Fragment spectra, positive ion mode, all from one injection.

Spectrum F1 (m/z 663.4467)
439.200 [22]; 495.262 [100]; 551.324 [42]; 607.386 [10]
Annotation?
[M+H]+ of C42H63O4P; probably Tris(2,4-di-tert-butylphenyl)phosphate, CC(C)(C)c1ccc(OP(=O)(Oc2ccc(C(C)(C)C)cc2C(C)(C)C)Oc2ccc(C(C)(C)C)cc2C(C)(C)C)c(C(C)(C)C)c1 or a near isomer. Eluted at 70.1 min.
Chance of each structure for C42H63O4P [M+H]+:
Tris(2,4-di-tert-butylphenyl)phosphate, CC(C)(C)c1ccc(OP(=O)(Oc2ccc(C(C)(C)C)cc2C(C)(C)C)Oc2ccc(C(C)(C)C)cc2C(C)(C)C)c(C(C)(C)C)c1: 0.43
tris(3,5-ditert-butylphenyl) phosphate, CC(C)(C)c1cc(OP(=O)(Oc2cc(C(C)(C)C)cc(C(C)(C)C)c2)Oc2cc(C(C)(C)C)cc(C(C)(C)C)c2)cc(C(C)(C)C)c1: 0.04
none of these: 0.53
Peaks:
607.386 = C38H56O4P+
551.324 = C34H48O4P+
495.262 = C30H40O4P+
439.200 = C26H32O4P+

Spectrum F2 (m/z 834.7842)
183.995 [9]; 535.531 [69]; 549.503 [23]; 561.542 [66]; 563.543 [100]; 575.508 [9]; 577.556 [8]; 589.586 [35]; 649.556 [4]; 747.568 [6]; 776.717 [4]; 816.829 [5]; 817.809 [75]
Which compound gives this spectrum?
Best ion formula, uncertain: C53H104NO5+. This scan alone may not settle the call. Eluted at 69.7 min.

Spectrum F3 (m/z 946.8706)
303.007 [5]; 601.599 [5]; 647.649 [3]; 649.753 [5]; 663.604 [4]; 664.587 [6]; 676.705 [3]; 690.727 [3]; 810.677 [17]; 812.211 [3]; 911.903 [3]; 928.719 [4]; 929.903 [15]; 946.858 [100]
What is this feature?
Best ion formula, uncertain: C60H116NO6+. Eluted at 68.9 min.

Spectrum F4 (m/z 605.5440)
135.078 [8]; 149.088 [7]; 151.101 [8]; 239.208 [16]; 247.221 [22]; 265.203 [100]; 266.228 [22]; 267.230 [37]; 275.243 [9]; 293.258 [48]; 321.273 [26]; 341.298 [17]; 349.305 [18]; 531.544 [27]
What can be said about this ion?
Best ion formula, uncertain: C39H73O4+. This scan alone may not settle the call. Eluted at 70.1 min.

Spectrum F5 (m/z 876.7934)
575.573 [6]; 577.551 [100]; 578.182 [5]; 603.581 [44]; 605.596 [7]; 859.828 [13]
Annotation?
Best ion formula, uncertain: C55H106NO6+. Eluted at 69.1 min.
Peaks:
577.551 = C38H73O3+
575.573 = C39H75O2+

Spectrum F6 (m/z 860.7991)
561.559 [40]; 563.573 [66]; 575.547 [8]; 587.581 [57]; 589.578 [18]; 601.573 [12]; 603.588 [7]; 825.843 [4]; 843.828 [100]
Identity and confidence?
Ion formula C55H106NO5+; adduct and structure open. This scan alone may not settle the call. Eluted at 70.0 min.

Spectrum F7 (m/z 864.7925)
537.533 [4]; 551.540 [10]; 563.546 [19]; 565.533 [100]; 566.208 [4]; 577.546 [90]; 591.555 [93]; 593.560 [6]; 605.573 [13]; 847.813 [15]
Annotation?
Ion formula C54H106NO6+; adduct and structure open. This scan alone may not settle the call. Eluted at 69.5 min.

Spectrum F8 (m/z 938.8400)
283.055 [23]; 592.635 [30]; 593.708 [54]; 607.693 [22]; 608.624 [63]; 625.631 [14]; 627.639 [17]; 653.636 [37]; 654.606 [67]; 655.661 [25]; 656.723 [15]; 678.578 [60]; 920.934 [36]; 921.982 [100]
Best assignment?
Best ion formula, uncertain: C61H110NO5+. What was isolated is the M+2 isotope of that ion. Eluted at 70.3 min.

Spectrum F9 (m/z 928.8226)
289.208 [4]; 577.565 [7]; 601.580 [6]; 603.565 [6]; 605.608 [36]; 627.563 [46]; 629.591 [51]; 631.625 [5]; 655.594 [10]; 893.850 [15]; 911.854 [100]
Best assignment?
Ion formula C59H110NO6+; adduct and structure open. This scan alone may not settle the call. Eluted at 69.4 min.

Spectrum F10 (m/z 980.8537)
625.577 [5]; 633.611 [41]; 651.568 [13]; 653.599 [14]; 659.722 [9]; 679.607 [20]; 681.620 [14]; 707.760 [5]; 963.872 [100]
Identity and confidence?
Best ion formula, uncertain: C63H114NO6+. This scan alone may not settle the call. Eluted at 70.2 min.

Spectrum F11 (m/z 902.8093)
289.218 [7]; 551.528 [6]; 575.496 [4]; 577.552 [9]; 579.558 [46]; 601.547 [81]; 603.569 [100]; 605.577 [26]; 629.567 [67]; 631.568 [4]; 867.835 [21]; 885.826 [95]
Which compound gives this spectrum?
Ion formula C57H108NO6+; adduct and structure open. This scan alone may not settle the call. Eluted at 69.6 min.

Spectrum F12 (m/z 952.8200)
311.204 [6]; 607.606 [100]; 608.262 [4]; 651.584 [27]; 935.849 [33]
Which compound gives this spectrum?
Ion formula C61H110NO6+; adduct and structure open. This scan alone may not settle the call. Eluted at 69.9 min.

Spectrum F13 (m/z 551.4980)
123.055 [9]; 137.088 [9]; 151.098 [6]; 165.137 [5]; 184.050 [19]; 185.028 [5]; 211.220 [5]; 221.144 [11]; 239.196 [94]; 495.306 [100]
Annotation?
Ion formula C35H67O4+; adduct and structure open. This scan alone may not settle the call. Eluted at 69.2 min.

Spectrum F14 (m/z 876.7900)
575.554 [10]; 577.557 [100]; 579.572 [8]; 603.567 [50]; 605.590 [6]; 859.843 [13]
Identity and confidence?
Ion formula C55H106NO6+; adduct and structure open. This scan alone may not settle the call. Eluted at 70.2 min.

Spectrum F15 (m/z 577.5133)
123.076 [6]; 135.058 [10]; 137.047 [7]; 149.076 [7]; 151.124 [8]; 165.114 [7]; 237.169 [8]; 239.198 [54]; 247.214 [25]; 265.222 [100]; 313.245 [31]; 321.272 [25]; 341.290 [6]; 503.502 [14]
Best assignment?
Best ion formula, uncertain: C37H69O4+. This scan alone may not settle the call. Eluted at 69.4 min.

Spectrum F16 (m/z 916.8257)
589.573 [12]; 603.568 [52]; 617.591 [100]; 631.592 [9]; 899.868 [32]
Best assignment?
Best ion formula, uncertain: C58H110NO6+. Eluted at 69.4 min.

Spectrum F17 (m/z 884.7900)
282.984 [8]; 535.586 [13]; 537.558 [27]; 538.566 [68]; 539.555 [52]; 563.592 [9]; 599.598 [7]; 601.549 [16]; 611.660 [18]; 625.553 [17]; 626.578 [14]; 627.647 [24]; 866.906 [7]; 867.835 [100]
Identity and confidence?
Best ion formula, uncertain: C57H104NO5+. What was isolated is the M+2 isotope of that ion. Eluted at 69.3 min.

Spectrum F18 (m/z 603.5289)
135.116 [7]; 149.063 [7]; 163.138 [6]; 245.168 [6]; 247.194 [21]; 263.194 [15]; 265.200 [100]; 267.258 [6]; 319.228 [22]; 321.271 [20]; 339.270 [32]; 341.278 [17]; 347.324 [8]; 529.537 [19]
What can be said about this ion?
Ion formula C39H71O4+; adduct and structure open. This scan alone may not settle the call. Eluted at 69.5 min.

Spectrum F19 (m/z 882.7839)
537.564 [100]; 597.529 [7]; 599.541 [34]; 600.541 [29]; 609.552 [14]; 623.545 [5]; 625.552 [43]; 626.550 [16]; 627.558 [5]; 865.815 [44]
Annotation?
Best ion formula, uncertain: C57H104NO5+. This scan alone may not settle the call. Eluted at 69.2 min.

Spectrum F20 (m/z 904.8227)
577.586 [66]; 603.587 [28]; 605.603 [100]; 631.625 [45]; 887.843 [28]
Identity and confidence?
Best ion formula, uncertain: C57H110NO6+. Eluted at 70.0 min.

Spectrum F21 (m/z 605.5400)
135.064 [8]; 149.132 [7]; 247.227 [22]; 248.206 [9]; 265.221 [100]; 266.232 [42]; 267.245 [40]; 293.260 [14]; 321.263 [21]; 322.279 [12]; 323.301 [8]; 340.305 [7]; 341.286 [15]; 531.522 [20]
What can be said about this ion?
Low-mass fragments fit 149.132 C11H17+, 135.064 C5H11O4+. Eluted at 69.0 min.

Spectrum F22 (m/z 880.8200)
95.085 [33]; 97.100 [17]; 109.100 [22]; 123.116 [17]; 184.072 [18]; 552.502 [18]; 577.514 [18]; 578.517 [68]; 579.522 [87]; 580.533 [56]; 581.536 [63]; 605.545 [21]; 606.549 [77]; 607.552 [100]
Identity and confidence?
Low-mass fragments fit 123.116 C9H15+, 109.100 C8H13+, 97.100 C7H13+, 95.085 C7H11+. Eluted at 70.4 min.

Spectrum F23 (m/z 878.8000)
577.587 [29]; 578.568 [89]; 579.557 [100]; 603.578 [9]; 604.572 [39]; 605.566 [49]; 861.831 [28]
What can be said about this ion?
Best ion formula, uncertain: C55H106NO6+. What was isolated is the M+2 isotope of that ion. Eluted at 68.7 min.

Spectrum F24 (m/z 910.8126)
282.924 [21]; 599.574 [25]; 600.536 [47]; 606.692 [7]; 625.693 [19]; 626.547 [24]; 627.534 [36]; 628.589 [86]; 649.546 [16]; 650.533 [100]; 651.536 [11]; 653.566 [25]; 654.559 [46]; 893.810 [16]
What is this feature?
Best ion formula, uncertain: C59H108NO5+. This scan alone may not settle the call. Eluted at 70.0 min.

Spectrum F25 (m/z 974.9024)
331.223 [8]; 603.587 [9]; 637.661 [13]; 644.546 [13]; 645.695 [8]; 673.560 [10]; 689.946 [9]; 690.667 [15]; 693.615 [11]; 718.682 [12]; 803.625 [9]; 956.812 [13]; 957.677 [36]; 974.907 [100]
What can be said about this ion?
Best ion formula, uncertain: C62H120NO6+. Eluted at 70.4 min.

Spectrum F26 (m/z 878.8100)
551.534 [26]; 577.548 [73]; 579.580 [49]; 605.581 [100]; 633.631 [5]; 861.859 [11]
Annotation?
Best ion formula, uncertain: C55H108NO6+. Eluted at 70.3 min.

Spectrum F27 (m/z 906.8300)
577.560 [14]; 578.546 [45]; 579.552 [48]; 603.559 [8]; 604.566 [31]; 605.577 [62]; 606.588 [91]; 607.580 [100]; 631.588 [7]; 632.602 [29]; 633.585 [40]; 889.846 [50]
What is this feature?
Best ion formula, uncertain: C57H110NO6+. What was isolated is the M+2 isotope of that ion. Eluted at 70.1 min.

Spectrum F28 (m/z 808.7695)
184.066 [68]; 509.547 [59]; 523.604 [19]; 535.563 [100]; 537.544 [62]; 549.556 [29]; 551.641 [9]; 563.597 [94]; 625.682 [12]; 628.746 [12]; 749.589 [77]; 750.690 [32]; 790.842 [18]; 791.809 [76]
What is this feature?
Best ion formula, uncertain: C51H102NO5+. Eluted at 69.9 min.

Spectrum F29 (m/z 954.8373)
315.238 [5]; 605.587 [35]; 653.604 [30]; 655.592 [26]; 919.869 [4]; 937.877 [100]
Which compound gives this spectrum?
Ion formula C61H112NO6+; adduct and structure open. This scan alone may not settle the call. Some main peaks are unassigned, so the spectrum may be mixed. Eluted at 69.8 min.

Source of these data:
Species: Homo sapiens
Instrument: LTQ Orbitrap Velos
Preparation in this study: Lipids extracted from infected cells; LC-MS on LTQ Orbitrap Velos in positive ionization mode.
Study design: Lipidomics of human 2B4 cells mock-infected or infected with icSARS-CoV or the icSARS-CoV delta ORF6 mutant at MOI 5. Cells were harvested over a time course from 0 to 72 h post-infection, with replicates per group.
Material: cells
Strain: 2B4
Time: 36 h post-infection
Treatment: icSARS-CoV infection
Dose: MOI 5
Method: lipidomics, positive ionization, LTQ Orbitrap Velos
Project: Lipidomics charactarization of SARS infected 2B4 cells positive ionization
Keywords: proteomics
